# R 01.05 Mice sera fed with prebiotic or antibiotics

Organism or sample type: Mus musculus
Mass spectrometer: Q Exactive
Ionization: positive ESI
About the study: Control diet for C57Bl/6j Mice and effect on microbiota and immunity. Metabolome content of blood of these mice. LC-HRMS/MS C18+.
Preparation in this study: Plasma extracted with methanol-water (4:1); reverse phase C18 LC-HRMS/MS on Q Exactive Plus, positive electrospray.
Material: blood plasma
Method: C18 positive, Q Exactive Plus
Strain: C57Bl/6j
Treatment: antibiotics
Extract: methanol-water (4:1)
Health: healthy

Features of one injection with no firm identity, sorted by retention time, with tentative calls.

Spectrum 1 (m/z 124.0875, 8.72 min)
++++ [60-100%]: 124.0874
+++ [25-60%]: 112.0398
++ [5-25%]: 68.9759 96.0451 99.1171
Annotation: Ion formula probably C6H10N3+. A better scan would help confirm this.

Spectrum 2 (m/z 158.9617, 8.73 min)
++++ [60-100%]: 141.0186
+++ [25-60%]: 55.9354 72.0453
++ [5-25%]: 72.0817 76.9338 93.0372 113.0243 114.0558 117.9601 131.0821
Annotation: No formula scored well. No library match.

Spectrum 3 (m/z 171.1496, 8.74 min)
++++ [60-100%]: 72.0453 [C3H6NO+ loss of C6H13N] 89.0717 [C3H9N2O+ loss of C6H10] 97.0084 171.1496 [C9H19N2O+ precursor]
+++ [25-60%]: 55.0552 [C4H7+] 120.0241 130.0084 148.0189
++ [5-25%]: 78.9979 83.0863 [C6H11+ loss of C3H8N2O]
Annotation: Ion C9H19N2O+, likely [M+H]+ of C9H18N2O; structure open. (p = 0.79).
Possible structures for C9H18N2O [M+H]+ (probability): 3-Cyclohexyl-1,1-dimethylurea, CN(C)C(=O)NC1CCCCC1: 0.43; none of these: 0.57

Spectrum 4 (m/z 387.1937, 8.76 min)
++++ [60-100%]: 175.0159 331.1308 [C17H19N2O5+ loss of C4H8] 387.1936 [C21H27N2O5+ precursor]
+++ [25-60%]: 57.0709 [C4H9+] 83.0500 [C5H7O+]
++ [5-25%]: 55.0552 [C4H7+] 71.0501 [C4H7O+] 101.0602 [C5H9O2+] 231.0785 [C12H11N2O3+] 275.0681 [C13H11N2O5+]
Annotation: Ion formula probably C21H27N2O5+. (p = 0.75)

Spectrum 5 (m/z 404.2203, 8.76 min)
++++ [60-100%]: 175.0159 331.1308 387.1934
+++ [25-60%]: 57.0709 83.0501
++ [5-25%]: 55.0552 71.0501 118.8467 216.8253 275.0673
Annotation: Likely metal adduct ion. (p = 0.57)

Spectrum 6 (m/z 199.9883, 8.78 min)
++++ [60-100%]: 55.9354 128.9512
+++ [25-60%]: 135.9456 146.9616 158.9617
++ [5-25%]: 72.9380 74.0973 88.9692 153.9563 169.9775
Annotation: Likely inorganic or metal-containing ion. (p = 0.80)

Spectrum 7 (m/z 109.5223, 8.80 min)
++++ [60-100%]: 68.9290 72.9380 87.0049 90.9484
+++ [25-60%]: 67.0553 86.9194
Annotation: Likely inorganic or metal-containing ion. A better scan would help confirm this. (p = 0.78)

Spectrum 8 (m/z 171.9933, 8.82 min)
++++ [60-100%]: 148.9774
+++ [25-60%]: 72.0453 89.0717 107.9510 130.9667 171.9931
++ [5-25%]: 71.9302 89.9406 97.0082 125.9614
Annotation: Likely inorganic or metal-containing ion. (p = 0.80)
